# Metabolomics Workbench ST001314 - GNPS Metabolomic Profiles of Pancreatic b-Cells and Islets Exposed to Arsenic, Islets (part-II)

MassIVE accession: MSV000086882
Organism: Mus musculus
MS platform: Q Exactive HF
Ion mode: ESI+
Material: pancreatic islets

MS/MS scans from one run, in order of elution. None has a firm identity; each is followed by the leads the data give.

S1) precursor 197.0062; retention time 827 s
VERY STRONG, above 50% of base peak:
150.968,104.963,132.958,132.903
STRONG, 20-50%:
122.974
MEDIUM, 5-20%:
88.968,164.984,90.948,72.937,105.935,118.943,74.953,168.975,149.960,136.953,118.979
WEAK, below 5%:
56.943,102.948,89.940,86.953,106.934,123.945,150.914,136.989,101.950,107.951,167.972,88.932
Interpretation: Reads as inorganic or metal-containing ion. Estimated probability 0.80.

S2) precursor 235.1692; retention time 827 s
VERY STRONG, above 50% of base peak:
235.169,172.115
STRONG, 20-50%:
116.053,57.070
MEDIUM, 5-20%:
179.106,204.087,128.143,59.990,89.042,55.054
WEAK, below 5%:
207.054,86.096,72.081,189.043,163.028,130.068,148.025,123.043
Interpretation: Composition C15H23O2+; not identified further. May be an in-source fragment.

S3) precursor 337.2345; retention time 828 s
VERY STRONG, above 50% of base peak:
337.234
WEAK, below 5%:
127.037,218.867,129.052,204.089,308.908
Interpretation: Ion C18H34NaO4+, likely [M+Na]+ of C18H34O4; structure open. Estimated probability 0.78.
Peak assignments: m/z 127.037 C4H8NaO3+; m/z 129.052 C4H10NaO3+; m/z 337.234 precursor
Candidates for C18H34O4 [M+Na]+, with the chance of each: Dibutyl sebacate, CCCCOC(=O)CCCCCCCCC(=O)OCCCC: 30%; something else: 70%

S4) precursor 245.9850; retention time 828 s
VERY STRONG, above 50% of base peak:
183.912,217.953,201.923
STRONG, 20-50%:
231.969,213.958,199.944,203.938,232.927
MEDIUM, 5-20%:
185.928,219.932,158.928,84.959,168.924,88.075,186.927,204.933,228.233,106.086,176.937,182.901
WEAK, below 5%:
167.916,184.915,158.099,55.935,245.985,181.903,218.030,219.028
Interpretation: Reads as inorganic or metal-containing ion. Estimated probability 0.80.

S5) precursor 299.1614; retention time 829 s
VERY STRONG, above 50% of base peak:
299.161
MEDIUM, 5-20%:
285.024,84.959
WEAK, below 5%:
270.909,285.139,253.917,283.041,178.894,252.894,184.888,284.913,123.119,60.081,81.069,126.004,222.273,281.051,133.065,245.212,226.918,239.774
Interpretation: Composition C17H24NaO3+; not identified further. Another ion of the same compound would help confirm this.

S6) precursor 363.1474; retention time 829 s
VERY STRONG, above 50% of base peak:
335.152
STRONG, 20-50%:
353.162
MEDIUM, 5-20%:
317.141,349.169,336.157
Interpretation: Ranked ion formulas (unconfirmed): C16H27O7S+, score 0.51. Assuming C16H27O7S+: fragments: 335.152 C15H27O6S+, 317.141 C15H25O5S+. Losses from the precursor: CO to 335.152, CH2O2 to 317.141.

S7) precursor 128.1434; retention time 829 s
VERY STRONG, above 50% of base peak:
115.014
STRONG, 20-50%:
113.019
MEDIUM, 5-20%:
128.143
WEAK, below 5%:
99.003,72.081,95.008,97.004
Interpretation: Best ion formula, uncertain: C8H18N+. Much of the strong signal is not assigned to this ion.

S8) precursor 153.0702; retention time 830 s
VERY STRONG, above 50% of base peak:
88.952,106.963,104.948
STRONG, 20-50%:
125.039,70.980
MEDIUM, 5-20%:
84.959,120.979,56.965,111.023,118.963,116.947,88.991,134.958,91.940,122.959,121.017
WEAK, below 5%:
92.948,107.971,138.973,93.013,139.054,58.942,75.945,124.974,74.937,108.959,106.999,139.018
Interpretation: Losses from the precursor: C2H4 to 125.039, C3H6 to 111.023.

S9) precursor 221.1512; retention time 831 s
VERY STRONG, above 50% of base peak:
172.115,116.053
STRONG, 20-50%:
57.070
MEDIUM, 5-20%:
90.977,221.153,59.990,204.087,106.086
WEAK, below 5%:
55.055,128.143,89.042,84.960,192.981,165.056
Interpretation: Unassigned.

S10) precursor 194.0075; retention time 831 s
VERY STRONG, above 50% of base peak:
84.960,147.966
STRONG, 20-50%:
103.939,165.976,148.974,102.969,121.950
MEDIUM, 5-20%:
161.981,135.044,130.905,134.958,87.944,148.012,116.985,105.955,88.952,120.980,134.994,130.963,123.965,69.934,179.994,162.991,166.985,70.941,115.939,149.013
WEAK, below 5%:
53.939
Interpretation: Reads as inorganic or metal-containing ion. Estimated probability 0.80.

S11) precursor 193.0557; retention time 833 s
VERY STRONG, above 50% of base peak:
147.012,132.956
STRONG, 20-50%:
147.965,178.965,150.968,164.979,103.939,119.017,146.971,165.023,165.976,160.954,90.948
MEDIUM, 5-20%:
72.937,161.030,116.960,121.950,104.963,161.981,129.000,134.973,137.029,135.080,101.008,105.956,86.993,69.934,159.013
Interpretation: Losses from the precursor: C2H4 to 165.023, CH4O to 161.030.

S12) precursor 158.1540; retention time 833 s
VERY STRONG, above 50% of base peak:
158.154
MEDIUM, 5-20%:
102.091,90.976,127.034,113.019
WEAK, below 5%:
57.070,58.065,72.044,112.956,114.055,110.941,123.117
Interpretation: Best ion formula, uncertain: C9H20NO+.

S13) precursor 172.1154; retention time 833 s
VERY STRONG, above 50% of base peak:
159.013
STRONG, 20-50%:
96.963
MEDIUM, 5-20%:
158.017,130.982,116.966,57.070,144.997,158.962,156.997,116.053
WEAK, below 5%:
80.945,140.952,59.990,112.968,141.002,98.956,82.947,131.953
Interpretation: Composition C9H18NS+; not identified further. May be an in-source fragment. Much of the strong signal is not assigned to this ion.

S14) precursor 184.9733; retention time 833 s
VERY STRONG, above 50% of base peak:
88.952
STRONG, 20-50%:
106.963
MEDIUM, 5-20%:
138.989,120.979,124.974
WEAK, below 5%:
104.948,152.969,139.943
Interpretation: Reads as inorganic or metal-containing ion. Estimated probability 0.80.

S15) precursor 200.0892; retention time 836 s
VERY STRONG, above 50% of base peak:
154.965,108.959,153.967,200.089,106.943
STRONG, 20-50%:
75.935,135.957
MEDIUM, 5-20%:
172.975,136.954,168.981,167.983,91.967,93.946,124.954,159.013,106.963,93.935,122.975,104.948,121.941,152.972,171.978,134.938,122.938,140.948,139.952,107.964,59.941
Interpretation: Reads as inorganic or metal-containing ion. Estimated probability 0.80.
